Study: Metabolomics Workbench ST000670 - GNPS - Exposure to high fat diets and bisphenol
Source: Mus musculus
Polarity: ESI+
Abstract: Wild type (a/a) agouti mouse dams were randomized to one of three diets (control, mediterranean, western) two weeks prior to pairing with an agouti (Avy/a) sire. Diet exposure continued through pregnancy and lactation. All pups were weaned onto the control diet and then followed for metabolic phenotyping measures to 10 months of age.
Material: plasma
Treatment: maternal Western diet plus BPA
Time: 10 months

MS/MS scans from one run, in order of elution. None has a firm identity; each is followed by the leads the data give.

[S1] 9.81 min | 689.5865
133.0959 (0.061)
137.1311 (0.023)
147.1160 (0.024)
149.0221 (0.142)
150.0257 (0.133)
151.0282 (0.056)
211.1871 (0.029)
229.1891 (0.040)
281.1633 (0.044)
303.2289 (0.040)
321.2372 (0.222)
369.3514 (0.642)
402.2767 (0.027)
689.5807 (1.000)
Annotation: Best ion formula, uncertain: C47H77O3+. A better scan would help confirm this.
Structure candidates for C47H76O3 [M+H]+, most likely first: CCCc1oc(C=CCCCCCCCCC(=O)OC2CCC3(C)C(=CCC4C3CCC3(C)C(C(C)CCCC(C)C)CCC43)C2)c(C)c1C: 0.11 | CCCCCC=CCC=CCC=CCC=CCCCC(=O)OOC1CCC2(C)C(=CCC3C2CCC2(C)C(C(C)CCCC(C)C)CCC32)C1: 0.06 | other: 0.83
Assigned peaks: 689.5807 C47H77O3+ (precursor) | 369.3514 C27H45+ | 149.0221 C8H5O3+

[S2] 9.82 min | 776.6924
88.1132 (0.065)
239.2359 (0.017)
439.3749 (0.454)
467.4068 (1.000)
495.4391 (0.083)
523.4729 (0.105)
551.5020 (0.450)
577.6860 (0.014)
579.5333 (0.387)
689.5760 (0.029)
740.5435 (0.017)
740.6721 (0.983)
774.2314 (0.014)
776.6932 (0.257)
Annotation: Losses from the precursor: 2 H2O to 740.6721. Small ions: 88.1132 C5H14N+.

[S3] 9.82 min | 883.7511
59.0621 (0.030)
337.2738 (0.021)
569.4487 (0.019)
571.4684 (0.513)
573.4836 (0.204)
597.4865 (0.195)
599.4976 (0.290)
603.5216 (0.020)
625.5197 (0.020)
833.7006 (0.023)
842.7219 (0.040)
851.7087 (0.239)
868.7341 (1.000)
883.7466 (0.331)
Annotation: The ion is C55H99N2O6+. Another ion of the same compound would help confirm this.

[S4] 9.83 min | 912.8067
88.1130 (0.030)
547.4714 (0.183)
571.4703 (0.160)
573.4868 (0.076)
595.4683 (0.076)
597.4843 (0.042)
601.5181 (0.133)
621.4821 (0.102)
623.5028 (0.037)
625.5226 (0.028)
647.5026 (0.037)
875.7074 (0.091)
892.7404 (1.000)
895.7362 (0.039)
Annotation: Best ion formula, uncertain: C58H106NO6+. Much of the strong signal is not assigned to this ion.

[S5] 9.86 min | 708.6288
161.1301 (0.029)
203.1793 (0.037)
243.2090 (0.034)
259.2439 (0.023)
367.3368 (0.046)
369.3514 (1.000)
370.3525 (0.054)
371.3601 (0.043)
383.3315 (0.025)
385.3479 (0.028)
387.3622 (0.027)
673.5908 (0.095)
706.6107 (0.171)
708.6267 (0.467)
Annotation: [M+NH4]+ of C47H78O3; a weak lead is CCCc1oc(CCCCCCCCCCC(=O)OC2CCC3(C)C(=CCC4C3CCC3(C)C(C(C)CCCC(C)C)CCC43)C2)c(C)c1C or something close to it. Class: Steroids and steroid derivatives.
Assigned peaks: 708.6267 C47H82NO3+ (precursor) | 673.5908 C47H77O2+ | 369.3514 C27H45+ | 367.3368 C27H43+

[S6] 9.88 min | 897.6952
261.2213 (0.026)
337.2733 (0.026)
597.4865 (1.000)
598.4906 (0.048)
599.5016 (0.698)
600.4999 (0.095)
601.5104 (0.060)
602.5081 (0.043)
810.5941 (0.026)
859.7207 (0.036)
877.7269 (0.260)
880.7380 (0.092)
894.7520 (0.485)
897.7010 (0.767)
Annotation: Best ion formula, uncertain: C57H94NaO6+. Class: Glycerolipids.

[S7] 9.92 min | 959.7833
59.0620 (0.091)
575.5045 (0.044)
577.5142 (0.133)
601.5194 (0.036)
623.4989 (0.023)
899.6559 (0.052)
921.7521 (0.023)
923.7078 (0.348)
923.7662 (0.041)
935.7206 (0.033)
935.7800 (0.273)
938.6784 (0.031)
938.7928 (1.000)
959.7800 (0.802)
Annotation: Best ion formula, uncertain: C61H103N2O6+. Another ion of the same compound would help confirm this. Much of the strong signal is not assigned to this ion.

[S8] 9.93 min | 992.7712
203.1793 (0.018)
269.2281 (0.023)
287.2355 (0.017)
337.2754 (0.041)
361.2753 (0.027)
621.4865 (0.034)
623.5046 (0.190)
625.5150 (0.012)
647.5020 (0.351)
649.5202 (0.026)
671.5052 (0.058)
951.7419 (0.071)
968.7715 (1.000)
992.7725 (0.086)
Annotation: The ion is C65H102NO6+.

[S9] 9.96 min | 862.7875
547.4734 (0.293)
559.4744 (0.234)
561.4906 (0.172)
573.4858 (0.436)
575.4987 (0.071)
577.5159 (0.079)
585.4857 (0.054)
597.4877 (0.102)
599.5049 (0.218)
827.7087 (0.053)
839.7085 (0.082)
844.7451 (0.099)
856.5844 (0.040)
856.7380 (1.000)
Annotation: Best ion formula, uncertain: C54H104NO6+. A better scan would help confirm this. Much of the strong signal is not assigned to this ion.

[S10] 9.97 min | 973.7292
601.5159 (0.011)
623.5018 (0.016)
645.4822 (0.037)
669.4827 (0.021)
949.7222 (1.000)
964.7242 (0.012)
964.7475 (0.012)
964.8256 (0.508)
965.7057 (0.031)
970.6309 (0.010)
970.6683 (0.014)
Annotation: The ion is C63H98NaO6+. Another ion of the same compound would help confirm this.

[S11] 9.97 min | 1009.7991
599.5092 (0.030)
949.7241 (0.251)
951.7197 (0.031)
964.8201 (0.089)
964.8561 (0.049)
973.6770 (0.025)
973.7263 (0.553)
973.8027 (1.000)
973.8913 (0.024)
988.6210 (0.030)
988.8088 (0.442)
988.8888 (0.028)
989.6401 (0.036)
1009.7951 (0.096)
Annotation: The ion is C65H105N2O6+. Another ion of the same compound would help confirm this.

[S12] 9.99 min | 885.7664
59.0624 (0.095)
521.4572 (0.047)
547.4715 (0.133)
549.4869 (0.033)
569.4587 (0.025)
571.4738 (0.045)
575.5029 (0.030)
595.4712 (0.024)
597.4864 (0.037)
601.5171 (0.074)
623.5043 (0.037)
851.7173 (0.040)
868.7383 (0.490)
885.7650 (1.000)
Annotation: Best ion formula, uncertain: C55H101N2O6+.
Assigned peaks: 885.7650 C55H101N2O6+ (precursor) | 868.7383 C55H98NO6+ | 851.7173 C54H95N2O5+ | 595.4712 C34H63N2O6+ | 571.4738 C37H63O4+ | 569.4587 C37H61O4+ | 521.4572 C33H61O4+

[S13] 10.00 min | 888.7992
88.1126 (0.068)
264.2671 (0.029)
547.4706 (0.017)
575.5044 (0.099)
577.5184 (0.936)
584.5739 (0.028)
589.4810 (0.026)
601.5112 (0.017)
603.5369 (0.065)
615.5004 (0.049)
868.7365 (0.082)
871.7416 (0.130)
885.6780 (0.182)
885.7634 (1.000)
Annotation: The ion is C56H106NO6+. A better scan would help confirm this.

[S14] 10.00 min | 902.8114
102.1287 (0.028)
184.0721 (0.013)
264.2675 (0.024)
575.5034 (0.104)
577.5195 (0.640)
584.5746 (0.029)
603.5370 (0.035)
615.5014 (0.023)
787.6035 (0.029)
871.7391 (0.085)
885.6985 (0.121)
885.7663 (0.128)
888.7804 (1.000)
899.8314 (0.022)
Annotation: The ion is C57H108NO6+.

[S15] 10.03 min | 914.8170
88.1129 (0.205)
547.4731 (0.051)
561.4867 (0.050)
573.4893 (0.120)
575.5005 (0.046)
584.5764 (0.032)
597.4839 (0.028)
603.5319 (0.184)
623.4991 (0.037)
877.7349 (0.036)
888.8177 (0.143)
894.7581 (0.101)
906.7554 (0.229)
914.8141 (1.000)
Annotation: Best ion formula, uncertain: C58H108NO6+.
Assigned peaks: 914.8141 C58H108NO6+ (precursor) | 888.8177 C57H108O6+• | 603.5319 C39H71O4+ | 584.5764 C40H74NO+ | 575.5005 C37H67O4+ | 573.4893 C37H65O4+ | 561.4867 C36H65O4+ | 547.4731 C35H63O4+

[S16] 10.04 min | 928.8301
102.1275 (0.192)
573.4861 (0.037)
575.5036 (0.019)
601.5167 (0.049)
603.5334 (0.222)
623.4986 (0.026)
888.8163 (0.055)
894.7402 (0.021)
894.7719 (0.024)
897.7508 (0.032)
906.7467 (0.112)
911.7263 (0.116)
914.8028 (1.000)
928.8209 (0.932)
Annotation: Best ion formula, uncertain: C59H110NO6+. A better scan would help confirm this.

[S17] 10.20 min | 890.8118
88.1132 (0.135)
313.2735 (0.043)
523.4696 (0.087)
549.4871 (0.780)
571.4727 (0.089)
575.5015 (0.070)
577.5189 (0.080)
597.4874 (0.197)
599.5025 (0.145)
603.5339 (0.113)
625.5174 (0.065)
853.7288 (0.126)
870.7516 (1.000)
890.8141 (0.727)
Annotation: Best ion formula, uncertain: C56H108NO6+.

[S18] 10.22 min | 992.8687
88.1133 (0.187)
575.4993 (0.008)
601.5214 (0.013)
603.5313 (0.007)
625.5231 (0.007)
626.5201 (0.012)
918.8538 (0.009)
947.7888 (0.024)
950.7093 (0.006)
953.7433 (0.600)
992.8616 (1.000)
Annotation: Best ion formula, uncertain: C64H114NO6+. A better scan would help confirm this.

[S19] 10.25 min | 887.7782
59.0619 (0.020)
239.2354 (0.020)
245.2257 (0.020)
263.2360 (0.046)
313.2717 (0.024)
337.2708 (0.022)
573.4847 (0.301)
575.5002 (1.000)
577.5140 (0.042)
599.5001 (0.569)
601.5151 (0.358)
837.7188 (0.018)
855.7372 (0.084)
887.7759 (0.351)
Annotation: Best ion formula, uncertain: C55H103N2O6+. Another ion of the same compound would help confirm this.
Assigned peaks: 887.7759 C55H103N2O6+ (precursor) | 577.5140 C32H69N2O6+ | 263.2360 C18H31O+

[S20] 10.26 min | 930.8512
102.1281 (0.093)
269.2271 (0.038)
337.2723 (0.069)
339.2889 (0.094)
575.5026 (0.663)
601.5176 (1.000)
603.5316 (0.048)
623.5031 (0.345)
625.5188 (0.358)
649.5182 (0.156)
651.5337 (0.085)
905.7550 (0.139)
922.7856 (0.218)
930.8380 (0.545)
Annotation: Best ion formula, uncertain: C59H112NO6+.
Assigned peaks: 930.8380 C59H112NO6+ (precursor) | 603.5316 C39H71O4+ | 601.5176 C39H69O4+ | 575.5026 C37H67O4+ | 339.2889 C21H39O3+ | 337.2723 C21H37O3+

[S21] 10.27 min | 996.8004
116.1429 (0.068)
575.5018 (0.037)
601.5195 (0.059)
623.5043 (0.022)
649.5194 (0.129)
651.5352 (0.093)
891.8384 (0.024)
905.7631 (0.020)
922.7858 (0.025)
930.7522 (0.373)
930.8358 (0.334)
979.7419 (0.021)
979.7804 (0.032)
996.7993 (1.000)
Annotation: Best ion formula, uncertain: C65H106NO6+.
Assigned peaks: 996.7993 C65H106NO6+ (precursor) | 979.7804 C65H103O6+ | 930.7522 C60H100NO6+ | 905.7631 C59H101O6+ | 651.5352 C43H71O4+ | 649.5194 C43H69O4+ | 623.5043 C41H67O4+ | 601.5195 C39H69O4+ | 575.5018 C37H67O4+

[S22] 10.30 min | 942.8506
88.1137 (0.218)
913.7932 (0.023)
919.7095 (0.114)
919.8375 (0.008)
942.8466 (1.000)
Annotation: Best ion formula, uncertain: C60H112NO6+. A better scan would help confirm this.

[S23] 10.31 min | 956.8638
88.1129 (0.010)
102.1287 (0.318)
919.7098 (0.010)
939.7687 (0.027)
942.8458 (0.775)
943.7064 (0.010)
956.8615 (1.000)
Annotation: Best ion formula, uncertain: C61H114NO6+. Class: Glycerolipids. A better scan would help confirm this.
Assigned peaks: 956.8615 C61H114NO6+ (precursor) | 942.8458 C60H112NO6+

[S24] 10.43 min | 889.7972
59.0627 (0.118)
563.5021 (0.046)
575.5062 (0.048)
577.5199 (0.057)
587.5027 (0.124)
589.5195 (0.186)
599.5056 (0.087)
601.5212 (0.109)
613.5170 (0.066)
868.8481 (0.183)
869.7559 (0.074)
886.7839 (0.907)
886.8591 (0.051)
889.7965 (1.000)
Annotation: Best ion formula, uncertain: C55H105N2O6+. Another ion of the same compound would help confirm this.

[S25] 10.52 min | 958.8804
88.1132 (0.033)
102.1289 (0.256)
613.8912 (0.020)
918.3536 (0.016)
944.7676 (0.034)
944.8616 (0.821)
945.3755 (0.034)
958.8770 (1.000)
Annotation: The ion is C61H116NO6+. Class: Glycerolipids. A better scan would help confirm this.
Assigned peaks: 958.8770 C61H116NO6+ (precursor) | 944.8616 C60H114NO6+

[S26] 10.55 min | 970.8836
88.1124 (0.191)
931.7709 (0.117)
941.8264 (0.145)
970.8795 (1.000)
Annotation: Best ion formula, uncertain: C62H116NO6+. A better scan would help confirm this.

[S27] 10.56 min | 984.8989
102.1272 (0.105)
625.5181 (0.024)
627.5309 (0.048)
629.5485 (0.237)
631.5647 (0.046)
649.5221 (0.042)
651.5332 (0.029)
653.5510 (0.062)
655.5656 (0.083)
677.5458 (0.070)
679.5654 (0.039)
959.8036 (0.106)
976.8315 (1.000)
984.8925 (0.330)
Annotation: Best ion formula, uncertain: C63H118NO6+. Much of the strong signal is not assigned to this ion.

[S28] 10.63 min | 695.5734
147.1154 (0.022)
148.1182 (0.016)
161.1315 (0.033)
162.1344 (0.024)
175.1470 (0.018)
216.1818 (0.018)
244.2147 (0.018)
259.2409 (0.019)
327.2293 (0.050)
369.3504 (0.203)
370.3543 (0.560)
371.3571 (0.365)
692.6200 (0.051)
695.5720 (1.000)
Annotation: A weak lead: CE 20:4, C47H76O2, [M+Na]+.
Assigned peaks: 695.5720 C47H76NaO2+ (precursor) | 161.1315 C12H17+

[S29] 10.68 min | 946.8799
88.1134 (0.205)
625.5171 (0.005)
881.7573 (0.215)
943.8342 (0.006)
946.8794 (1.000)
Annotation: Best ion formula, uncertain: C60H116NO6+. A better scan would help confirm this.
